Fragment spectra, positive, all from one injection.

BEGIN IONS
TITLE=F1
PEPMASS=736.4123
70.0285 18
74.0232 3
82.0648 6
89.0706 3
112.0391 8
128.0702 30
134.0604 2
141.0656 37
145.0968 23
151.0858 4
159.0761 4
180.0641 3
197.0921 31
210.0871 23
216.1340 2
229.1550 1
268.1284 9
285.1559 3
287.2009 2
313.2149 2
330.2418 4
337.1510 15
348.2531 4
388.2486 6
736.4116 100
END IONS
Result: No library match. Formula: undetermined. Small ions: 112.0391 C5H6NO2+, 89.0706 C3H9N2O+, 82.0648 C5H8N+, 74.0232 C2H4NO2+, 70.0285 C3H4NO+. Retention 534 s.

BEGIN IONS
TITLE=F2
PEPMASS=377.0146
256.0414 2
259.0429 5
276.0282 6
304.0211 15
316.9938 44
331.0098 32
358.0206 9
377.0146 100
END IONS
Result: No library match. Formula: undetermined. Mass differences fit CH2O2 to 331.0098, C2H4O2 to 316.9938. Retention 472 s.

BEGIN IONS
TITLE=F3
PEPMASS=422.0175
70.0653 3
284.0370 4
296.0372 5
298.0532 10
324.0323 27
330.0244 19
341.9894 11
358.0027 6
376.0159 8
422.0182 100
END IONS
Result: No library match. Candidate ion formulas, none certain: C17H13ClN3O6S+, score 0.08. Mass differences fit CH2O2 + H2O to 358.0027. Small ions: 70.0653 C4H8N+. Retention 497 s.

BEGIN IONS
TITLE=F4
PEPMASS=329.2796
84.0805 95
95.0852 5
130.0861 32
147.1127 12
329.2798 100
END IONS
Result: Tentatively Lauroyl Lysine, CCCCCCCCCCCC(=O)NCCCCC(N)C(=O)O or a related isomer (C18H36N2O3, [M+H]+). Retention 530 s.
Assigned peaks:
- 329.2798 C18H37N2O3+ (precursor)
- 147.1127 C6H15N2O2+
- 130.0861 C6H12NO2+
- 95.0852 C7H11+
- 84.0805 C5H10N+
Chance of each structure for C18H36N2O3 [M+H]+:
- Lauroyl Lysine, CCCCCCCCCCCC(=O)NCCCCC(N)C(=O)O 0.64
- Lys-C12:0, CCCCCCCCCCCC(=O)NC(CCCCN)C(=O)O 0.10
- something else 0.26

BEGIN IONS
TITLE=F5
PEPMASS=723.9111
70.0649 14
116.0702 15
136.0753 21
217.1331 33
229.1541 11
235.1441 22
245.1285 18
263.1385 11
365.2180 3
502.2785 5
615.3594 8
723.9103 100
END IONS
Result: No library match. Formula: undetermined. Small ions: 116.0702 C5H10NO2+, 70.0649 C4H8N+. Often a marker: 70.0649 (proline immonium); isomers are possible. Retention 457 s.

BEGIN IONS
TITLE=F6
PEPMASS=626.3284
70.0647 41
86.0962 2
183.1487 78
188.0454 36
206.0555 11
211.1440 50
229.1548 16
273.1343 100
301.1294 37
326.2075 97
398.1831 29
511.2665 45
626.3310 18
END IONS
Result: C31H44N7O7+; most likely C31H43N7O7 as [M+H]+. No structure assigned. Retention 500 s.
Assigned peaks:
- 626.3310 C31H44N7O7+ (precursor)
- 398.1831 C20H24N5O4+
- 229.1548 C11H21N2O3+
- 211.1440 C11H19N2O2+
- 206.0555 C9H8N3O3+
- 188.0454 C9H6N3O2+
- 183.1487 C10H19N2O+
- 70.0647 C4H8N+

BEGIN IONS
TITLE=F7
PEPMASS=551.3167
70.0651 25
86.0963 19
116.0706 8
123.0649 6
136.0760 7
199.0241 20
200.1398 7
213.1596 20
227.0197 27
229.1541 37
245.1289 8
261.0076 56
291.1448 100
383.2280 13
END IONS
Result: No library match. Formula: undetermined. Small ions: 136.0760 C8H10NO+, 116.0706 C5H10NO2+, 86.0963 C5H12N+, 70.0651 C4H8N+. Often a marker: 86.0963 (leucine or isoleucine immonium), 70.0651 (proline immonium); isomers are possible. Retention 435 s.

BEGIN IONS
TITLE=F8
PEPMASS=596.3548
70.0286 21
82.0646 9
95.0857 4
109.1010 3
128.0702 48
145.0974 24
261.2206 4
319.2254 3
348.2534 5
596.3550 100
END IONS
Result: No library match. Formula: undetermined. Small ions: 109.1010 C8H13+, 95.0857 C7H11+, 70.0286 C3H4NO+. Retention 516 s.

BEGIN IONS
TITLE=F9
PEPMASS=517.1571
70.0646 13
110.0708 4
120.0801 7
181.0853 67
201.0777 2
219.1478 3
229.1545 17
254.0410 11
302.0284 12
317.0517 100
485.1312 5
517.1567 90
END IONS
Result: Best ion formula, uncertain: C24H29N4O5S2+. A better scan would help confirm this. Retention 439 s.
Assigned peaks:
- 517.1567 C24H29N4O5S2+ (precursor)
- 485.1312 C23H25N4O4S2+ loss of CH4O
- 302.0284 C15H12NO2S2+
- 254.0410 C10H12N3OS2+
- 229.1545 C11H21N2O3+
- 181.0853 C10H13O3+
- 120.0801 C8H10N+
- 110.0708 C5H8N3+
- 70.0646 C4H8N+

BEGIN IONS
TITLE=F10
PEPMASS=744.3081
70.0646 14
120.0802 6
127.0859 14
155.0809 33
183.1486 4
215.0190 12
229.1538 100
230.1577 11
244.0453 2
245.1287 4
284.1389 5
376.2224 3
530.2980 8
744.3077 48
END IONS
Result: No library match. Formula: undetermined. Small ions: 120.0802 C8H10N+, 70.0646 C4H8N+. Retention 437 s.

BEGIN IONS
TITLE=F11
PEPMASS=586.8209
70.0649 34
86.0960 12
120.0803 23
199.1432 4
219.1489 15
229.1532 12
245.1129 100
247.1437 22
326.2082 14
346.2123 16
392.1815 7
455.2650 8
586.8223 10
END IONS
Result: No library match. Formula: undetermined. Small ions: 120.0803 C8H10N+, 86.0960 C5H12N+, 70.0649 C4H8N+. Often a marker: 120.0803 (phenylalanine immonium), 70.0649 (proline immonium); isomers are possible. Retention 435 s.

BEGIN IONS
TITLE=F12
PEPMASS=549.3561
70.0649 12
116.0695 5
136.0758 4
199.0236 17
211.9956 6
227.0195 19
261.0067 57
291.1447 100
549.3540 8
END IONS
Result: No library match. Formula: undetermined. Small ions: 116.0695 C5H10NO2+, 70.0649 C4H8N+. Retention 442 s.

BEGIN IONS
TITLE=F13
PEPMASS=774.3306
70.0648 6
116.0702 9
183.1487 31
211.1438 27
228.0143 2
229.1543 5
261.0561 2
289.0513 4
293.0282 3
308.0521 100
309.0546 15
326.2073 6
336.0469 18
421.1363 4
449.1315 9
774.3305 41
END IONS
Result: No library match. Formula: undetermined. Small ions: 116.0702 C5H10NO2+, 70.0648 C4H8N+. Retention 491 s.

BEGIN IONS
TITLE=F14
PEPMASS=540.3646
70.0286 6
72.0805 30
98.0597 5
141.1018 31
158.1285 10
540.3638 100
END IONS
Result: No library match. Formula: undetermined. Small ions: 72.0805 C4H10N+, 70.0286 C3H4NO+. Retention 537 s.

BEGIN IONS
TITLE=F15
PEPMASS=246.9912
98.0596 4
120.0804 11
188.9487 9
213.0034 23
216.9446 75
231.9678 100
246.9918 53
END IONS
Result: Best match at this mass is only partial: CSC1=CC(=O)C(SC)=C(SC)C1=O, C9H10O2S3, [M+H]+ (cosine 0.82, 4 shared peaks). Candidate ion formulas, none certain: C8H7O7S+, score 0.12; C10H9Cl2O3+, score 0.08. Mass differences fit H2S to 213.0034. Retention 551 s.

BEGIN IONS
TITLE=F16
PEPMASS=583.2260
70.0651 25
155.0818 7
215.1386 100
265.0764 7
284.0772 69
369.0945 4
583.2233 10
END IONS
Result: Best ion formula, uncertain: C26H39N4O7S2+. Retention 505 s.
Assigned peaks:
- 583.2233 C26H39N4O7S2+ (precursor)
- 215.1386 C10H19N2O3+
- 155.0818 C7H11N2O2+
- 70.0651 C4H8N+

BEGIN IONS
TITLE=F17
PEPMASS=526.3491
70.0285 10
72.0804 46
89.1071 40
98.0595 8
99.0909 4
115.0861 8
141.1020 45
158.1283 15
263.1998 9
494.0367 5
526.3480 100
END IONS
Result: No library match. Formula: undetermined. Small ions: 115.0861 C5H11N2O+, 99.0909 C5H11N2+, 89.1071 C4H13N2+, 72.0804 C4H10N+, 70.0285 C3H4NO+. Retention 523 s.

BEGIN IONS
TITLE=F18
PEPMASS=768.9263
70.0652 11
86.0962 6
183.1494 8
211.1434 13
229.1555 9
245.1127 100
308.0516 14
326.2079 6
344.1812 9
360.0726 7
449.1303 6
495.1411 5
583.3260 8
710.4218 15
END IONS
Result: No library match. Formula: undetermined. Small ions: 86.0962 C5H12N+, 70.0652 C4H8N+. Retention 489 s.

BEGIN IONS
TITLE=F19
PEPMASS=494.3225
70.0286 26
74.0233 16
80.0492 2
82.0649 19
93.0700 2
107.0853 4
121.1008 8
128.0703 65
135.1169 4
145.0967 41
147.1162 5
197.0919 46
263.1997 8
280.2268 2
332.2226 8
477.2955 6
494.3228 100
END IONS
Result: Best ion formula, uncertain: C26H44N3O6+. Retention 530 s.
Assigned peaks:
- 494.3228 C26H44N3O6+ (precursor)
- 477.2955 C26H41N2O6+ loss of NH3
- 332.2226 C20H30NO3+
- 263.1997 C17H27O2+
- 197.0919 C9H13N2O3+
- 147.1162 C11H15+
- 145.0967 C6H13N2O2+
- 135.1169 C10H15+
- 128.0703 C6H10NO2+
- 121.1008 C9H13+
- 107.0853 C8H11+
- 82.0649 C5H8N+
- 74.0233 C2H4NO2+
- 70.0286 C3H4NO+

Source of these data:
Sample origin: Burkholderia cenocepacia
Mass spectrometer: impact II
This injection: dose: 30 uM; time: 24 h; medium: LB; strain: C5424; extract: C18 solid-phase extraction
Study: Burkholderia trimethoprim SCFM2vsLB
